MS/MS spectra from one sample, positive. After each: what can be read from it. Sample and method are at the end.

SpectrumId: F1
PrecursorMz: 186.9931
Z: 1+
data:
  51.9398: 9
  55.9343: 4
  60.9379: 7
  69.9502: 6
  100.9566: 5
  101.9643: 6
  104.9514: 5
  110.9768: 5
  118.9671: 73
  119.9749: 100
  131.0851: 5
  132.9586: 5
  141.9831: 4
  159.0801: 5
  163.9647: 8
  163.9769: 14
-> Reads as inorganic or metal-containing ion. Estimated probability 0.80. Retention 0.8 min.

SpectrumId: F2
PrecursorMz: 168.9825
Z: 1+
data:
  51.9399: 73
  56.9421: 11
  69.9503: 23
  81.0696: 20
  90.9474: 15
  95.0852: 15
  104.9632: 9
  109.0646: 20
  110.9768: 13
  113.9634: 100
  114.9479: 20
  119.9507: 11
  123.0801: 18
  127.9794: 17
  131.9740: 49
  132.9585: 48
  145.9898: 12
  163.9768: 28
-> Reads as inorganic or metal-containing ion. Estimated probability 0.80. Retention 0.7 min.

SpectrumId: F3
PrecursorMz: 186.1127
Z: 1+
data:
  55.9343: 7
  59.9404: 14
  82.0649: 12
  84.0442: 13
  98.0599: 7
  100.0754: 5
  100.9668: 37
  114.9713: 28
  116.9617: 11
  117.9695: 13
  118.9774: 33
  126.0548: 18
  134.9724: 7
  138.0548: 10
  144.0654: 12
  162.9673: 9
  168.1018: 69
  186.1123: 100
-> C9H16NO3+; most likely C9H15NO3 as [M+H]+. No structure assigned. Retention 0.7 min.

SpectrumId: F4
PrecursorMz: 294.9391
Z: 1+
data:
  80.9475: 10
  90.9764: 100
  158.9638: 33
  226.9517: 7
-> Reads as inorganic or metal-containing ion. Estimated probability 0.80. Retention 0.6 min.

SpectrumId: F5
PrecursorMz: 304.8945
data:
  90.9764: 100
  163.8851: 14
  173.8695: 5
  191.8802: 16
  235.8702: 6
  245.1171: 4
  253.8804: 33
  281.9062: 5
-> Reads as inorganic or metal-containing ion. Estimated probability 0.80. Retention 0.6 min.

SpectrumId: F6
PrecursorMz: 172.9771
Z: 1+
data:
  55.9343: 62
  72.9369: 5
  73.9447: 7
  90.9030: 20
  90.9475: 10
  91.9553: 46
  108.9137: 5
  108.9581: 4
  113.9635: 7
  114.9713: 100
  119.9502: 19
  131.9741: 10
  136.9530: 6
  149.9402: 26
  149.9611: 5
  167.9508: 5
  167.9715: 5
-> Reads as inorganic or metal-containing ion. Estimated probability 0.80. Retention 0.8 min.

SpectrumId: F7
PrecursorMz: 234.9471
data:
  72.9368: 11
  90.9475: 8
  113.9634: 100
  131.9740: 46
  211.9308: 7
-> Reads as inorganic or metal-containing ion. Estimated probability 0.80. Retention 0.8 min.

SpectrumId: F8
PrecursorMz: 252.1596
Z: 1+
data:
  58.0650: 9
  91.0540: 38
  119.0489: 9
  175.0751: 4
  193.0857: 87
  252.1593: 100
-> C14H22NO3+; most likely C14H22NO3 as [M]+. No structure assigned. Estimated probability 0.87. Retention 0.7 min.
Ranked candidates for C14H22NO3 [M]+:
- C[N+](C)(C)CCOC(=O)C(O)Cc1ccccc1 (in silico) 0.14
- other 0.86

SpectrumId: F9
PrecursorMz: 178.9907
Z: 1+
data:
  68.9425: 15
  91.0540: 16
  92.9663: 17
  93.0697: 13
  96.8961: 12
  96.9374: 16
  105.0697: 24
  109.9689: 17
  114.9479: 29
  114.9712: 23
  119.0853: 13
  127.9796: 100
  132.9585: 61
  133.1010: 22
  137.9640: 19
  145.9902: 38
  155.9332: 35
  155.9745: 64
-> Reads as metal adduct ion. Estimated probability 0.55. Retention 0.8 min.

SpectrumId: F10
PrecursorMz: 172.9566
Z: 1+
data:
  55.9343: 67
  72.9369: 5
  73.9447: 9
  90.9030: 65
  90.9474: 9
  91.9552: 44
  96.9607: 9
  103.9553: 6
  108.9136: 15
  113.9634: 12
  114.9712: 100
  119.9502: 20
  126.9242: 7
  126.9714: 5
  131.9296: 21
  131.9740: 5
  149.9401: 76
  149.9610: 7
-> Reads as inorganic or metal-containing ion. Estimated probability 0.80. Retention 0.7 min.

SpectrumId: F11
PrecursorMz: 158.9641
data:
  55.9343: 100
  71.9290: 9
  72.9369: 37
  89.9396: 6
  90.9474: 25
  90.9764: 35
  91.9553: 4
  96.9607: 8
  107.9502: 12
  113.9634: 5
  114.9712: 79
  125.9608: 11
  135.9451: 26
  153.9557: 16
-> Reads as inorganic or metal-containing ion. Estimated probability 0.80. Retention 0.6 min.

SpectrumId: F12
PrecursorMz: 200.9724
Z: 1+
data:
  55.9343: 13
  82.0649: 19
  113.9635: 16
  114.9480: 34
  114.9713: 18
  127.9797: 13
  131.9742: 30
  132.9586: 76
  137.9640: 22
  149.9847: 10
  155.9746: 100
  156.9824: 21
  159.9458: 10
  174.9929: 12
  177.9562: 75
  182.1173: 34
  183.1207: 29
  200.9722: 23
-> Reads as inorganic or metal-containing ion. Estimated probability 0.80. Retention 0.6 min.

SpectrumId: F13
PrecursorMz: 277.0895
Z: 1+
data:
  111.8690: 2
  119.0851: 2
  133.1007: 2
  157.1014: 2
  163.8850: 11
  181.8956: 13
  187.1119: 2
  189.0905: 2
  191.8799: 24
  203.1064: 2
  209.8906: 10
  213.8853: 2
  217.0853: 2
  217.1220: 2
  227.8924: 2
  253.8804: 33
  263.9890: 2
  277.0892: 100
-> Composition C9H18NaO8+; not identified further. This ion alone may not settle the call. Retention 0.6 min.

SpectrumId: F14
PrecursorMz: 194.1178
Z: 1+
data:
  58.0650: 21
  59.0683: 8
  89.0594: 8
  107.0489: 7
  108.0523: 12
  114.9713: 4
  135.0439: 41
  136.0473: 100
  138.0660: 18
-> C11H16NO2+; most likely C11H15NO2 as [M+H]+. No structure assigned. Some main peaks are unassigned, so the spectrum may be mixed. Retention 0.7 min.

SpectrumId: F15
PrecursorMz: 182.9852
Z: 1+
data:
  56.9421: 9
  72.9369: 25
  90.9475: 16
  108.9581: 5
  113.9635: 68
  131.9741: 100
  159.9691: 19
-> Reads as inorganic or metal-containing ion. Estimated probability 0.80. Retention 0.7 min.

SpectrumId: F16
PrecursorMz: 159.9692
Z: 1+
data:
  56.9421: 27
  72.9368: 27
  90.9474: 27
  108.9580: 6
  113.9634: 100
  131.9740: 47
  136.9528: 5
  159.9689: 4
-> Reads as inorganic or metal-containing ion. Estimated probability 0.80. Retention 0.8 min.

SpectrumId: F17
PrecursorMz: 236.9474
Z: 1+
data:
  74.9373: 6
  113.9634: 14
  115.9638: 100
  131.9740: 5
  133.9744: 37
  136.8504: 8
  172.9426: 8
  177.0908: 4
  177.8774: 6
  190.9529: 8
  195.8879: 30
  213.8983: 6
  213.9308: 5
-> Reads as inorganic or metal-containing ion. Estimated probability 0.80. Retention 0.8 min.

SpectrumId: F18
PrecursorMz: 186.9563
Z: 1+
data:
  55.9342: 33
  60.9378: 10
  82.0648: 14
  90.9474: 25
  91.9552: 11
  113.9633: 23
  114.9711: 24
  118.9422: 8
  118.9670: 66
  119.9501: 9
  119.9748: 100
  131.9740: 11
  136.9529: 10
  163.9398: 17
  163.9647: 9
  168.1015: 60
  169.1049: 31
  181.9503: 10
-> Reads as inorganic or metal-containing ion. Estimated probability 0.80. Retention 0.7 min.

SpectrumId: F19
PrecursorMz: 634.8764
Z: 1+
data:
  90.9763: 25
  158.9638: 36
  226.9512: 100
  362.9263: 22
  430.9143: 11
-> Reads as inorganic or metal-containing ion. Estimated probability 0.80. Retention 0.6 min.

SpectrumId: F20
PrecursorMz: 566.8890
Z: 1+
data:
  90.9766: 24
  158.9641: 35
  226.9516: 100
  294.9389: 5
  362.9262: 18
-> Reads as inorganic or metal-containing ion. Estimated probability 0.80. Retention 0.6 min.

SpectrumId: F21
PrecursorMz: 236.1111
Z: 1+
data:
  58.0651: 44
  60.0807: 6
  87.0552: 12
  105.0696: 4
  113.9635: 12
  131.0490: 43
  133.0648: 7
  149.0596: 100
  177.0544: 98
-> Fragments with one fitting formula: 87.0552 C3H7N2O+, 60.0807 C3H10N+, 58.0651 C3H8N+. Retention 0.7 min.

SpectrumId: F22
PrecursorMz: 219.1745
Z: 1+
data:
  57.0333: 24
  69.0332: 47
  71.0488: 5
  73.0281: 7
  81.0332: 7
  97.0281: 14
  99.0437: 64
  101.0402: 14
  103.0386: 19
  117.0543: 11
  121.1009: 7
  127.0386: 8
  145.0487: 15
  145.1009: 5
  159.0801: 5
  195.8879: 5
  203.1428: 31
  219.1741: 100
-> Composition C15H23O+; not identified further. Retention 0.7 min.

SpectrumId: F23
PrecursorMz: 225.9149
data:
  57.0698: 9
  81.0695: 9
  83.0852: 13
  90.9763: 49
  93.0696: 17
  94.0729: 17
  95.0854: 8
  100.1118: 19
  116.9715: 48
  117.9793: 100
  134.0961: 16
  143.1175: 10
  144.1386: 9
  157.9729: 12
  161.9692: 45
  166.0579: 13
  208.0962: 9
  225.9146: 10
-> Not annotated. Retention 0.6 min.

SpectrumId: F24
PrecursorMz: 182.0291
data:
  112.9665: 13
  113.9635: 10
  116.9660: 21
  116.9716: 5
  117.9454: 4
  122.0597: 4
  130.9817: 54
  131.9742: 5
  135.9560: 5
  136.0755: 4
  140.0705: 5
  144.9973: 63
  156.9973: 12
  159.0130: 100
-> Reads as inorganic or metal-containing ion. Estimated probability 0.80. Retention 0.7 min.

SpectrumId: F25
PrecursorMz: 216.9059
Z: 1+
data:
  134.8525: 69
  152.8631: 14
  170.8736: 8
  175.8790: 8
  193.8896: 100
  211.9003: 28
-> Reads as inorganic or metal-containing ion. Estimated probability 0.80. Retention 0.8 min.

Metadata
Mass spectrometer: Orbitrap Fusion Lumos
This injection: method: positive mode, MS2, Orbitrap Fusion Lumos; run type: blank
Study: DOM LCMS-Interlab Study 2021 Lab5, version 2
